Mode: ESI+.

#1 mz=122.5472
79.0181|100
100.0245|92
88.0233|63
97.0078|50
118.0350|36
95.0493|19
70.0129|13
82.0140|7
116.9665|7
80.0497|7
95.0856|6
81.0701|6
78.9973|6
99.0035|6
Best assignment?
No confident formula. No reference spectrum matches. RT = 15.9 min

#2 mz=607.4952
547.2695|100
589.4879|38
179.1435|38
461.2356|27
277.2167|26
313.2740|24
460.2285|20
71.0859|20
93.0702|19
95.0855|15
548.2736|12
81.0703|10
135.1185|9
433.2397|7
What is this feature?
Tentative composition C37H67O6+. Another ion of the same compound would help confirm this. RT = 15.0 min

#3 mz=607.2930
607.2933|100 "C36H39N4O5+ (precursor)"
547.2719|45 "C34H35N4O3+ loss of C2H4O2"
277.2156|11
589.4860|7
93.0701|7 "C7H9+"
81.0702|6 "C6H9+"
109.1014|6 "C8H13+"
433.2384|5
313.2715|5
107.0854|5 "C8H11+"
81.0333|5 "C5H5O+"
475.2475|4
95.0860|4 "C7H11+"
460.2231|4 "C27H30N3O4+"
What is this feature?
Likely formula C36H38N4O5 ([M+H]+, ion C36H39N4O5+). Likely class: Tetrapyrroles and derivatives. Estimated probability 0.76. RT = 15.1 min

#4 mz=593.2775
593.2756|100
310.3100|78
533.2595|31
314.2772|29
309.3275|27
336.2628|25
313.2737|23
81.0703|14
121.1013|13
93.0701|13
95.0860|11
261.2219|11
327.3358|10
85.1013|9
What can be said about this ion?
Fragments with one fitting formula: 121.1013 C9H13+, 95.0860 C7H11+, 93.0701 C7H9+, 85.1013 C6H13+, 81.0703 C6H9+. No confident formula. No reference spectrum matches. RT = 15.0 min

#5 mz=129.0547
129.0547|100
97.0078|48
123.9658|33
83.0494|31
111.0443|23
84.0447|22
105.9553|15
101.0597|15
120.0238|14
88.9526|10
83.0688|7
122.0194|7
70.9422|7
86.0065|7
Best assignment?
Tentative composition C6H9O3+. RT = 15.9 min

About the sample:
Acquired on: Q Exactive
Method: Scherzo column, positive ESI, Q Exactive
Run type: blank
Project: Tomato Endophyte Positive Mode
Tags: Tomato, Endophyte
